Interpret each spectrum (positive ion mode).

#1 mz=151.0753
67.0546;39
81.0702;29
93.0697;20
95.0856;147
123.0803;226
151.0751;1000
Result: Likely formula C9H10O2 ([M+H]+, ion C9H11O2+). Confidence 0.71. Energy setting: 28.
Possible structures for C9H10O2 [M+H]+ (probability): 2-Ethyl-4-(2-furanyl)-2-propenal, CCC(C=O)=Cc1ccco1: 0.12; 2-methyl-3-(3-methylfuran-2-yl)prop-2-enal, CC(C=O)=Cc1occc1C: 0.06; something else: 0.82
Peak assignments: 151.0751 C9H11O2+ (precursor); 123.0803 C8H11O+; 95.0856 C7H11+; 93.0697 C7H9+; 81.0702 C6H9+; 67.0546 C5H7+

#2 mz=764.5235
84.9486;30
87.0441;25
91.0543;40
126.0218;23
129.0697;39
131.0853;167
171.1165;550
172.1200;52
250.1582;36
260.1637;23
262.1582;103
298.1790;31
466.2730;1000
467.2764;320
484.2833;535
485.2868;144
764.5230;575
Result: Low-mass fragments fit 171.1165 C13H15+, 131.0853 C10H11+. No formula scored well. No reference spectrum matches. Energy setting: 28.

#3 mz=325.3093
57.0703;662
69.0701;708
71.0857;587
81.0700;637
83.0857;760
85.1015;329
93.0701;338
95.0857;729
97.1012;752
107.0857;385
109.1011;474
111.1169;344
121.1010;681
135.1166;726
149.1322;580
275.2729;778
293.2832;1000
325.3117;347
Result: [M+H-H2O]+ of C21H42O3; a weak lead is methyl 7-hydroxyicosanoate, CCCCCCCCCCCCCC(O)CCCCCC(=O)OC or something close to it. Likely class: Fatty Acyls. Confidence 0.51. Energy setting: 28.
Peak assignments: 325.3117 C21H41O2+ (precursor); 293.2832 C20H37O+; 275.2729 C20H35+; 149.1322 C11H17+; 135.1166 C10H15+; 121.1010 C9H13+; 111.1169 C8H15+; 109.1011 C8H13+; 107.0857 C8H11+; 97.1012 C7H13+; 95.0857 C7H11+; 93.0701 C7H9+; 85.1015 C6H13+; 83.0857 C6H11+; 81.0700 C6H9+; 71.0857 C5H11+; 69.0701 C5H9+; 57.0703 C4H9+

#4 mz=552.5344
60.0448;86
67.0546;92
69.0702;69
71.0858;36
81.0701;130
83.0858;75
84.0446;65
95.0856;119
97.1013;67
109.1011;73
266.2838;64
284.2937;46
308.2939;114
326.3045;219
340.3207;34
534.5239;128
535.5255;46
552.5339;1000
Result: Tentatively the lipid Cer 35:0;O3 (C35H71NO4, [M+H-H2O]+). Confidence 0.54. Energy setting: 28.
Peak assignments: 552.5339 C35H70NO3+ (precursor); 534.5239 C35H68NO2+; 340.3207 C21H42NO2+; 326.3045 C20H40NO2+; 308.2939 C20H38NO+; 284.2937 C18H38NO+; 266.2838 C18H36N+; 109.1011 C8H13+; 97.1013 C7H13+; 95.0856 C7H11+; 84.0446 C4H6NO+; 83.0858 C6H11+; 81.0701 C6H9+; 71.0858 C5H11+; 69.0702 C5H9+; 67.0546 C5H7+; 60.0448 C2H6NO+

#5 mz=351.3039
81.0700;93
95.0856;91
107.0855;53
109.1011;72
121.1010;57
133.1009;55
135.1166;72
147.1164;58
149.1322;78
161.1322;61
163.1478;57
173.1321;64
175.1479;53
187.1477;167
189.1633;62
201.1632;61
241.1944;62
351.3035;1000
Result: Ion formula probably C26H39+. Confidence 0.74. Energy setting: 28.
Peak assignments: 351.3035 C26H39+ (precursor); 241.1944 C18H25+; 201.1632 C15H21+; 189.1633 C14H21+; 187.1477 C14H19+; 175.1479 C13H19+; 173.1321 C13H17+; 163.1478 C12H19+; 161.1322 C12H17+; 149.1322 C11H17+; 147.1164 C11H15+; 135.1166 C10H15+; 133.1009 C10H13+; 121.1010 C9H13+; 109.1011 C8H13+; 107.0855 C8H11+; 95.0856 C7H11+; 81.0700 C6H9+

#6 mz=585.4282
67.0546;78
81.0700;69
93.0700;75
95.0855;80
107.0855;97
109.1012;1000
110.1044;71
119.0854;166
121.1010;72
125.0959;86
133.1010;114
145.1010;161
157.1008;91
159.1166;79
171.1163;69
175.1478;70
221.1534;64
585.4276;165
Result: [M+H]+ of C40H56O3; a weak lead is Antheraxanthin, CC(C=CC=C(C)C=CC1=C(C)CC(O)CC1(C)C)=CC=CC=C(C)C=CC=C(C)C=CC12OC1(C)CC(O)CC2(C)C or something close to it. Likely class: Prenol lipids. Confidence 0.65. Energy setting: 28.
Possible structures for C40H56O3 [M+H]+ (probability): capsanthin, CC(C=CC=C(C)C=CC(=O)C1(C)CC(O)CC1(C)C)=CC=CC=C(C)C=CC=C(C)C=CC1=C(C)CC(O)CC1(C)C: 0.30; Antheraxanthin, CC(C=CC=C(C)C=CC1=C(C)CC(O)CC1(C)C)=CC=CC=C(C)C=CC=C(C)C=CC12OC1(C)CC(O)CC2(C)C: 0.26; CC(=O)CCCC(C)(C)C(=O)C=CC(C)=CC=CC(C)=CC=CC=C(C)C=CC=C(C)C=CC12OC1(C)CCCC2(C)C: 0.06; something else: 0.38
Peak assignments: 585.4276 C40H57O3+ (precursor); 221.1534 C14H21O2+; 175.1478 C13H19+; 171.1163 C13H15+; 159.1166 C12H15+; 157.1008 C12H13+; 145.1010 C11H13+; 133.1010 C10H13+; 125.0959 C8H13O+; 121.1010 C9H13+; 119.0854 C9H11+; 109.1012 C8H13+; 107.0855 C8H11+; 95.0855 C7H11+; 93.0700 C7H9+; 81.0700 C6H9+; 67.0546 C5H7+

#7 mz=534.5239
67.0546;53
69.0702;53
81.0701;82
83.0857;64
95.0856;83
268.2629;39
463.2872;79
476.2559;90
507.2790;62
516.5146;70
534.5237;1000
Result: The ion is C35H68NO2+. This ion alone may not settle the call. Confidence 0.91. Energy setting: 28.
Peak assignments: 534.5237 C35H68NO2+ (precursor); 516.5146 C35H66NO+; 268.2629 C17H34NO+; 95.0856 C7H11+; 83.0857 C6H11+; 81.0701 C6H9+; 69.0702 C5H9+; 67.0546 C5H7+

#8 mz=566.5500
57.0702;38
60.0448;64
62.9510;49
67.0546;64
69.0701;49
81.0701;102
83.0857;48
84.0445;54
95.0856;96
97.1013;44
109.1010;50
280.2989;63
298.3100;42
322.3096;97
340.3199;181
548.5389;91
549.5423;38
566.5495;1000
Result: Ion formula probably C36H72NO3+. Confidence 0.82. Energy setting: 28.
Peak assignments: 566.5495 C36H72NO3+ (precursor); 548.5389 C36H70NO2+; 340.3199 C21H42NO2+; 322.3096 C21H40NO+; 298.3100 C19H40NO+; 280.2989 C19H38N+; 109.1010 C8H13+; 97.1013 C7H13+; 95.0856 C7H11+; 84.0445 C4H6NO+; 83.0857 C6H11+; 81.0701 C6H9+; 69.0701 C5H9+; 67.0546 C5H7+; 60.0448 C2H6NO+; 57.0702 C4H9+
